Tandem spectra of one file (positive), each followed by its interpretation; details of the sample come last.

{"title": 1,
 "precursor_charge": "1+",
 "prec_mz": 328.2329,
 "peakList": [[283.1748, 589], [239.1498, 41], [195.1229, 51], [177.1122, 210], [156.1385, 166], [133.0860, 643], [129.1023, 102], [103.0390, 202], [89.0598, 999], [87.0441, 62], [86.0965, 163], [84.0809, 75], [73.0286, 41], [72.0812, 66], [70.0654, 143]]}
Ion C14H34NO7+, likely [M+NH4]+ of C14H30O7; structure open. Likely class: Organooxygen compounds. Confidence 0.85. Retention 1.0 min.
Peak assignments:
- 283.1748 = C12H27O7+ (loss of C2H7N)
- 239.1498 = C10H23O6+ (loss of C4H11NO)
- 195.1229 = C8H19O5+ (loss of C6H15NO2)
- 177.1122 = C8H17O4+ (loss of C6H17NO3)
- 156.1385 = C9H18NO+ (loss of C5H16O6)
- 103.0390 = C4H7O3+
- 89.0598 = C4H9O2+
- 87.0441 = C4H7O2+
- 73.0286 = C3H5O2+
Chance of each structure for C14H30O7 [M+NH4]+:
- CCOCCOCCOCCOCCOCCOCCO (0.38)
- CCC(O)COCCOCCOCCOCCOCCO (0.04)
- something else (0.58)

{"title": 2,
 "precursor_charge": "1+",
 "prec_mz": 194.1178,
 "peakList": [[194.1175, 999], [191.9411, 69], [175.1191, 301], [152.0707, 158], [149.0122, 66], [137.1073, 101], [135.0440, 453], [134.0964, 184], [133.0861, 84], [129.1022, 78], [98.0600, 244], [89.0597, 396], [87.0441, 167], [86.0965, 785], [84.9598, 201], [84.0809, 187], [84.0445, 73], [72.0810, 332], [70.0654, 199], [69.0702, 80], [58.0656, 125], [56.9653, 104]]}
Ion C11H16NO2+, likely [M+H]+ of C11H15NO2; structure open. Confidence 0.70. Retention 1.0 min.
Peak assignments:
- 194.1175 = C11H16NO2+ precursor
- 152.0707 = C8H10NO2+ (loss of C3H6)
- 135.0440 = C8H7O2+ (loss of C3H9N)
- 134.0964 = C9H12N+ (loss of C2H4O2)
- 98.0600 = C5H8NO+ (loss of C6H8O)
- 87.0441 = C4H7O2+ (loss of C7H9N)
- 86.0965 = C5H12N+ (loss of C6H4O2)
- 84.0809 = C5H10N+ (loss of C6H6O2)
- 84.0445 = C4H6NO+ (loss of C7H10O)
- 72.0810 = C4H10N+ (loss of C7H6O2)
- 70.0654 = C4H8N+ (loss of C7H8O2)
- 69.0702 = C5H9+ (loss of C6H7NO2)
- 58.0656 = C3H8N+ (loss of C8H8O2)
Chance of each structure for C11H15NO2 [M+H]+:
- 3,4-Methylenedioxy-N-methylamphetamine (MDMA), CNC(C)Cc1ccc2c(c1)OCO2 (0.14)
- something else (0.86)

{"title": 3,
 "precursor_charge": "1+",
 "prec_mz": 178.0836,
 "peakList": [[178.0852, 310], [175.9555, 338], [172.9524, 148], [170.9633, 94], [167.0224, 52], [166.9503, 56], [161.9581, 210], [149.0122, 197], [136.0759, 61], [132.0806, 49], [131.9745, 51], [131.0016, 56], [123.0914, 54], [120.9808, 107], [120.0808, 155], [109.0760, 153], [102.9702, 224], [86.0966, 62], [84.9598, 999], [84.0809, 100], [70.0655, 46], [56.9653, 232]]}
The ion is C8H13NNaO2+. This ion alone may not settle the call. Some main peaks are unassigned, so the spectrum may be mixed. Retention 1.0 min.

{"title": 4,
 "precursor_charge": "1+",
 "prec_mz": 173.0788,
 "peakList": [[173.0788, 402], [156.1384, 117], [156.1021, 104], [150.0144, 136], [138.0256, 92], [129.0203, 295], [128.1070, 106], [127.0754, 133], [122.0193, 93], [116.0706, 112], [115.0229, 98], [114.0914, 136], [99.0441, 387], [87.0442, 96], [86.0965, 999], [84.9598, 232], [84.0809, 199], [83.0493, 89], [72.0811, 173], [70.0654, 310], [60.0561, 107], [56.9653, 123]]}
By mass alone: 116.0706 C5H10NO2+, 99.0441 C5H7O2+, 70.0654 C4H8N+. Formula: undetermined. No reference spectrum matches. Retention 1.0 min.

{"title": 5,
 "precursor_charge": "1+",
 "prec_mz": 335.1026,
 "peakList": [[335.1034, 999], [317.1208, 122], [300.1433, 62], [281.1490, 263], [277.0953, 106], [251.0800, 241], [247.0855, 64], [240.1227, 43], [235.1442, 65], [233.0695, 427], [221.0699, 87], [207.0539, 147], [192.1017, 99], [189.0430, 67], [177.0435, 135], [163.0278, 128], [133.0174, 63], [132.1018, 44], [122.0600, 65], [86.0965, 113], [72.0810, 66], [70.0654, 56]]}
Reads as metal adduct ion. Confidence 0.61. Retention 0.9 min.

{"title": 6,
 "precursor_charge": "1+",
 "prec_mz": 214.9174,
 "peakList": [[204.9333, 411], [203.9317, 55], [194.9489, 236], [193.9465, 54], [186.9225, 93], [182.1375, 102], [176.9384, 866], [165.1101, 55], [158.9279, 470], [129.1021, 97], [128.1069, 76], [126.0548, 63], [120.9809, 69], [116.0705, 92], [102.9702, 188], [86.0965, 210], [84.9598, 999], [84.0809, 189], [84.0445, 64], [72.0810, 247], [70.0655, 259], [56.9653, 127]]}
Reads as inorganic or metal-containing ion. Confidence 0.80. Retention 1.0 min.

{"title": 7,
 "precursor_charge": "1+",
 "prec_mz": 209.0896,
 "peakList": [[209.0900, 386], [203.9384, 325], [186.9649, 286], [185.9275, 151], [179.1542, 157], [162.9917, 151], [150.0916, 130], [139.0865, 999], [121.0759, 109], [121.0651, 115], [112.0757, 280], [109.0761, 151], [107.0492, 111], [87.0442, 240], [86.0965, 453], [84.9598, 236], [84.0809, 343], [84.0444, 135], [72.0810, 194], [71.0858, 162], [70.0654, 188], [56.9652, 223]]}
By mass alone: 139.0865 C7H11N2O+, 112.0757 C6H10NO+, 109.0761 C6H9N2+, 87.0442 C4H7O2+, 86.0965 C5H12N+, 84.0809 C5H10N+, 84.0444 C4H6NO+, 72.0810 C4H10N+, 71.0858 C5H11+, 70.0654 C4H8N+. Formula: undetermined. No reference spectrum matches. Retention 0.9 min.

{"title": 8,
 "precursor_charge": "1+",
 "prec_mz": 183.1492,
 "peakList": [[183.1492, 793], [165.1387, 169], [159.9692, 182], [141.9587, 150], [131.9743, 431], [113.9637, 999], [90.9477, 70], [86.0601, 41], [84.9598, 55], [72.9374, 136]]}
Reads as inorganic or metal-containing ion. Confidence 0.80. Retention 1.0 min.

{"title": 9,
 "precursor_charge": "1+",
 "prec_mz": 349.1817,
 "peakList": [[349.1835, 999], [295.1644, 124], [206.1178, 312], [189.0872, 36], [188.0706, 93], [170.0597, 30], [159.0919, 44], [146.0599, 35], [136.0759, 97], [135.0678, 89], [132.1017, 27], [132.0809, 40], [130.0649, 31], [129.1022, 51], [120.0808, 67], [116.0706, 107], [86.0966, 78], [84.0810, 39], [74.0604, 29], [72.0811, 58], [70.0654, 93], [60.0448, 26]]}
By mass alone: 136.0759 C8H10NO+, 132.0809 C9H10N+, 130.0649 C9H8N+, 129.1022 C6H13N2O+, 120.0808 C8H10N+, 116.0706 C5H10NO2+, 86.0966 C5H12N+, 84.0810 C5H10N+, 74.0604 C3H8NO+, 72.0811 C4H10N+, 70.0654 C4H8N+, 60.0448 C2H6NO+. Formula: undetermined. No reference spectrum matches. Retention 1.0 min.

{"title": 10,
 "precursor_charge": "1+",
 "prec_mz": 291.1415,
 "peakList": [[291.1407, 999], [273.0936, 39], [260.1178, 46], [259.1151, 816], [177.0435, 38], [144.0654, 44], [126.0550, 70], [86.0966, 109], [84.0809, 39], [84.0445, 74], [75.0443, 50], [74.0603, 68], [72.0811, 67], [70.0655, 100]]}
Precursor loses CH4O to 259.1151. By mass alone: 144.0654 C6H10NO3+, 126.0550 C6H8NO2+, 86.0966 C5H12N+, 84.0445 C4H6NO+, 75.0443 C3H7O2+, 74.0603 C3H8NO+, 72.0811 C4H10N+, 70.0655 C4H8N+. Formula: undetermined. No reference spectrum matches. Retention 1.0 min.

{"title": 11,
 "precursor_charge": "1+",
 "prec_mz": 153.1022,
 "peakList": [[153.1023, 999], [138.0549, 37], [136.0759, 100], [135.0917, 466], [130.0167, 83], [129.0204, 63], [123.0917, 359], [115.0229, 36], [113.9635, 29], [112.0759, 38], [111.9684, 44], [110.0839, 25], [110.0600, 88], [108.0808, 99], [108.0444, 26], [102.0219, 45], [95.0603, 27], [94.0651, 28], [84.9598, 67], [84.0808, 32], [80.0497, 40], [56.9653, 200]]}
Ion C8H13N2O+, likely [M+H]+ of C8H12N2O; structure open. Confidence 0.81. Retention 1.0 min.
Peak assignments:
- 153.1023 = C8H13N2O+ precursor
- 136.0759 = C8H10NO+ (loss of NH3)
- 135.0917 = C8H11N2+ (loss of H2O)
- 123.0917 = C7H11N2+ (loss of CH2O)
- 112.0759 = C6H10NO+ (loss of C2H3N)
- 110.0600 = C6H8NO+ (loss of C2H5N)
- 108.0808 = C7H10N+ (loss of CH3NO)
- 108.0444 = C6H6NO+ (loss of C2H7N)
- 95.0603 = C5H7N2+ (loss of C3H6O)
- 94.0651 = C6H8N+ (loss of C2H5NO)
- 84.0808 = C5H10N+ (loss of C3H3NO)
- 80.0497 = C5H6N+ (loss of C3H7NO)

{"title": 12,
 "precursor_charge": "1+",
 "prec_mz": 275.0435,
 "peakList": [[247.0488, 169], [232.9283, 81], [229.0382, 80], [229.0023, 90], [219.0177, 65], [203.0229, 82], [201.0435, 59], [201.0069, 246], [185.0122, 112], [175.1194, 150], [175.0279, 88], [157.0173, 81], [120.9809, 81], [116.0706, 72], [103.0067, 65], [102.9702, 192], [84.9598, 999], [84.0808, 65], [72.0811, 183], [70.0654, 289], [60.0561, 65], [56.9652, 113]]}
Probably not a sample metabolite as such: calcium adduct ion, CaC9H15O7+. Confidence 0.76. Retention 1.0 min.

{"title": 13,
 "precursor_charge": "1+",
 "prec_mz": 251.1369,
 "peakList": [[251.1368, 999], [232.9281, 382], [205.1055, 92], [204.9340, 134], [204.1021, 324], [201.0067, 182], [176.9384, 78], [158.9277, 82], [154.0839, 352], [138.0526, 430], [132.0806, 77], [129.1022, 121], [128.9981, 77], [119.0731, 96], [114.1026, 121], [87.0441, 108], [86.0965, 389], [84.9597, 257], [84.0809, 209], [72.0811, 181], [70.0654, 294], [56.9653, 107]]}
Ion formula probably C11H20N2NaO3+. A better scan would help confirm this. Confidence 0.73. Retention 1.0 min.
Peak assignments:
- 251.1368 = C11H20N2NaO3+ precursor
- 154.0839 = C6H13NNaO2+ (loss of C5H7NO)
- 138.0526 = C5H9NNaO2+ (loss of C6H11NO)
- 132.0806 = C9H10N+ (loss of C2H10NNaO3)
- 129.1022 = C6H13N2O+ (loss of C5H7NaO2)
- 119.0731 = C8H9N+•
- 87.0441 = C4H7O2+ (loss of C7H13N2NaO)
- 86.0965 = C5H12N+ (loss of C6H8NNaO3)
- 84.0809 = C5H10N+ (loss of C6H10NNaO3)
- 72.0811 = C4H10N+ (loss of C7H10NNaO3)
- 70.0654 = C4H8N+ (loss of C7H12NNaO3)

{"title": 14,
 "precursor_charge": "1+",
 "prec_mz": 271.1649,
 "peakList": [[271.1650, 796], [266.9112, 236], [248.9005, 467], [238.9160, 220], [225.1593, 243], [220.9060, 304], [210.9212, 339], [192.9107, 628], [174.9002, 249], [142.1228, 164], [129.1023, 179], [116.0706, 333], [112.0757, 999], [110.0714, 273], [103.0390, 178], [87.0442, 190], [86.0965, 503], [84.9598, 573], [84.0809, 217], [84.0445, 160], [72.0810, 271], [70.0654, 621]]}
Ion C13H23N2O4+, likely [M+H]+ of C13H22N2O4; structure open. Confidence 0.79. Retention 1.0 min.
Peak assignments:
- 271.1650 = C13H23N2O4+ precursor
- 225.1593 = C12H21N2O2+ (loss of CH2O2)
- 142.1228 = C8H16NO+ (loss of C5H7NO3)
- 129.1023 = C6H13N2O+ (loss of C7H10O3)
- 116.0706 = C5H10NO2+ (loss of C8H13NO2)
- 112.0757 = C6H10NO+ (loss of C7H13NO3)
- 103.0390 = C4H7O3+ (loss of C9H16N2O)
- 87.0442 = C4H7O2+ (loss of C9H16N2O2)
- 86.0965 = C5H12N+ (loss of C8H11NO4)
- 84.0809 = C5H10N+ (loss of C8H13NO4)
- 84.0445 = C4H6NO+ (loss of C9H17NO3)
- 72.0810 = C4H10N+ (loss of C9H13NO4)
- 70.0654 = C4H8N+

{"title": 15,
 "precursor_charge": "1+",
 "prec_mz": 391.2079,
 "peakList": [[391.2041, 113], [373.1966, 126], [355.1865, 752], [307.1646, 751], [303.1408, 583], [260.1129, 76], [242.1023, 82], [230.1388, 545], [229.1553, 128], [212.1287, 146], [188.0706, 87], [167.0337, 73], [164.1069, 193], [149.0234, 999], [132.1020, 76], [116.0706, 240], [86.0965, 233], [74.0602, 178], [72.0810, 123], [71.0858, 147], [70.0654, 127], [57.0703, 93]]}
Ion C17H31N2O8+, likely [M+H]+ of C17H30N2O8; structure open. Likely class: Carboxylic acids and derivatives. A better scan would help confirm this. Confidence 0.85. Retention 1.0 min.
Peak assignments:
- 391.2041 = C17H31N2O8+ precursor
- 373.1966 = C17H29N2O7+ (loss of H2O)
- 355.1865 = C17H27N2O6+ (loss of 2 H2O)
- 307.1646 = C16H23N2O4+ (loss of CH8O4)
- 260.1129 = C11H18NO6+ (loss of C6H13NO2)
- 242.1023 = C11H16NO5+ (loss of C6H15NO3)
- 230.1388 = C11H20NO4+ (loss of C6H11NO4)
- 229.1553 = C11H21N2O3+ (loss of C6H10O5)
- 212.1287 = C11H18NO3+ (loss of C6H13NO5)
- 188.0706 = C11H10NO2+
- 167.0337 = C8H7O4+
- 164.1069 = C10H14NO+
- 149.0234 = C8H5O3+
- 132.1020 = C6H14NO2+
- 116.0706 = C5H10NO2+
- 86.0965 = C5H12N+
- 74.0602 = C3H8NO+
- 72.0810 = C4H10N+
- 71.0858 = C5H11+
- 70.0654 = C4H8N+
- 57.0703 = C4H9+
Chance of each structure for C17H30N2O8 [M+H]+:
- CC(C)CC(NCC(=O)C(O)C(O)C(O)CO)C(=O)N1CCCC1C(=O)O (in silico) (0.12)
- something else (0.88)

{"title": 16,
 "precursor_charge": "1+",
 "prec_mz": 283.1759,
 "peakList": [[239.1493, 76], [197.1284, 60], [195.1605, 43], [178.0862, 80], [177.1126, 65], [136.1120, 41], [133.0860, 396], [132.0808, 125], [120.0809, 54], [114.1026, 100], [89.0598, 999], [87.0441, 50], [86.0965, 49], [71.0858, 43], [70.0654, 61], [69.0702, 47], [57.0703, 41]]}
Likely Hexaethylene glycol, OCCOCCOCCOCCOCCOCCO (C12H26O7, [M+H]+). Likely class: Organooxygen compounds. Confidence 0.85. Retention 1.0 min.
Peak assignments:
- 239.1493 = C10H23O6+ (loss of C2H4O)
- 177.1126 = C8H17O4+ (loss of C4H10O3)
- 89.0598 = C4H9O2+ (loss of C8H18O5)
- 87.0441 = C4H7O2+ (loss of C8H20O5)
- 71.0858 = C5H11+
- 69.0702 = C5H9+
- 57.0703 = C4H9+
Chance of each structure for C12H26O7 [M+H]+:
- Hexaethylene glycol, OCCOCCOCCOCCOCCOCCO (0.85)
- something else (0.15)

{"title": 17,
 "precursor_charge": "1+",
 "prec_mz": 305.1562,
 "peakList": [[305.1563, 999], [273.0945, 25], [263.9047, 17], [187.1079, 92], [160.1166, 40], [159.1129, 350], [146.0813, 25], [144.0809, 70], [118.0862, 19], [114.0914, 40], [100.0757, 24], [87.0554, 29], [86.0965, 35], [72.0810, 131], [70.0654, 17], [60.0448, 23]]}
The ion is C12H26NaO7+. This ion alone may not settle the call. Retention 0.9 min.

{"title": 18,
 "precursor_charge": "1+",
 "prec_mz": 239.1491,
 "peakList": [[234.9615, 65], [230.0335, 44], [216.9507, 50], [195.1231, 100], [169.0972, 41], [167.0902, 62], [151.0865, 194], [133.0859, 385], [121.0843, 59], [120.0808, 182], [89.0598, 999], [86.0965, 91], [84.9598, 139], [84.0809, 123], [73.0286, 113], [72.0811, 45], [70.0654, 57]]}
By mass alone: 151.0865 C8H11N2O+, 120.0808 C8H10N+, 89.0598 C4H9O2+, 86.0965 C5H12N+, 84.0809 C5H10N+, 70.0654 C4H8N+. Formula: undetermined. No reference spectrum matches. Retention 1.0 min.

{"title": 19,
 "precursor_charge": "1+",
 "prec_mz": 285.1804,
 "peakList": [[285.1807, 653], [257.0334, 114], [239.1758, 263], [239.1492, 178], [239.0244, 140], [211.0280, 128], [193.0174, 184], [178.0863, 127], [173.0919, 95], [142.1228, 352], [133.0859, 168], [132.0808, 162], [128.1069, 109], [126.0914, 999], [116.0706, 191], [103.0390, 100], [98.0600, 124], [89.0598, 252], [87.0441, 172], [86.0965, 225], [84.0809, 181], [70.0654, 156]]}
Ion C14H25N2O4+, likely [M+H]+ of C14H24N2O4; structure open. A better scan would help confirm this. Confidence 0.72. Retention 1.0 min.
Peak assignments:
- 285.1807 = C14H25N2O4+ precursor
- 239.1758 = C13H23N2O2+ (loss of CH2O2)
- 173.0919 = C7H13N2O3+ (loss of C7H12O)
- 142.1228 = C8H16NO+ (loss of C6H9NO3)
- 132.0808 = C9H10N+ (loss of C5H15NO4)
- 128.1069 = C7H14NO+ (loss of C7H11NO3)
- 126.0914 = C7H12NO+ (loss of C7H13NO3)
- 116.0706 = C5H10NO2+ (loss of C9H15NO2)
- 103.0390 = C4H7O3+ (loss of C10H18N2O)
- 98.0600 = C5H8NO+ (loss of C9H17NO3)
- 87.0441 = C4H7O2+ (loss of C10H18N2O2)
- 86.0965 = C5H12N+ (loss of C9H13NO4)
- 84.0809 = C5H10N+
- 70.0654 = C4H8N+

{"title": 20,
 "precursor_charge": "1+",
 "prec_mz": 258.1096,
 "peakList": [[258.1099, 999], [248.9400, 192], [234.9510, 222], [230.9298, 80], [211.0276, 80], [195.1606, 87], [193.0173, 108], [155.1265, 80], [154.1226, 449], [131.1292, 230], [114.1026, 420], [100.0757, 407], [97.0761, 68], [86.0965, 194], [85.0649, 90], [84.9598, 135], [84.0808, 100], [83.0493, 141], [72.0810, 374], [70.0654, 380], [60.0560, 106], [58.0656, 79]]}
Ion formula probably C13H17NNaO3+. Confidence 0.68. Retention 0.9 min.
Peak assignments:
- 258.1099 = C13H17NNaO3+ precursor
- 154.1226 = C9H16NO+ (loss of C4HNaO2)
- 100.0757 = C5H10NO+ (loss of C8H7NaO2)
- 86.0965 = C5H12N+ (loss of C8H5NaO3)
- 85.0649 = C5H9O+ (loss of C8H8NNaO2)
- 84.0808 = C5H10N+ (loss of C8H7NaO3)
- 83.0493 = C5H7O+ (loss of C8H10NNaO2)
- 72.0810 = C4H10N+ (loss of C9H7NaO3)
- 70.0654 = C4H8N+ (loss of C9H9NaO3)
- 58.0656 = C3H8N+
Chance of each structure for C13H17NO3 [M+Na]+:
- romifenone, O=C(CCN1CCOCC1)c1ccccc1O (0.25)
- 1-(4-hydroxyphenyl)-3-morpholin-4-ylpropan-1-one, O=C(CCN1CCOCC1)c1ccc(O)cc1 (0.04)
- something else (0.71)

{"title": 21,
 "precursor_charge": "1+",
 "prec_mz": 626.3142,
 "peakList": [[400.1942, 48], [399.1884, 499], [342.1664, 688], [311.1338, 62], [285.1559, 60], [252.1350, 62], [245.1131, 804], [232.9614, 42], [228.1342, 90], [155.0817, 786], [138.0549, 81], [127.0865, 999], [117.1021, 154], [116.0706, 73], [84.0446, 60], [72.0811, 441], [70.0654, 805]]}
By mass alone: 155.0817 C7H11N2O2+, 138.0549 C7H8NO2+, 127.0865 C6H11N2O+, 117.1021 C5H13N2O+, 116.0706 C5H10NO2+, 84.0446 C4H6NO+, 72.0811 C4H10N+, 70.0654 C4H8N+. Formula: undetermined. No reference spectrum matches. Retention 1.0 min.

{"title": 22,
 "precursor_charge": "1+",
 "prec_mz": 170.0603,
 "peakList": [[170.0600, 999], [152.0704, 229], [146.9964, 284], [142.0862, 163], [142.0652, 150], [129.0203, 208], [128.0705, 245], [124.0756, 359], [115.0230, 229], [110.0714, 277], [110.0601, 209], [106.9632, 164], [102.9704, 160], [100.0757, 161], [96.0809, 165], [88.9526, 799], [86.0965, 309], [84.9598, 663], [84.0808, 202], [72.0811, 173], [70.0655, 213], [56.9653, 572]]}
Ion formula probably C11H8NO+. A better scan would help confirm this. Some main peaks are unassigned, so the spectrum may be mixed. Retention 0.9 min.

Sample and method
Species: Homo sapiens
MS platform: Q Exactive
Study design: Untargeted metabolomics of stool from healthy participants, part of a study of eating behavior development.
Sample: method: C18 RP-UHPLC, Q Exactive, positive mode; clinical group: healthy; material: stool; extract: ethanol-water (9:1)
Dataset: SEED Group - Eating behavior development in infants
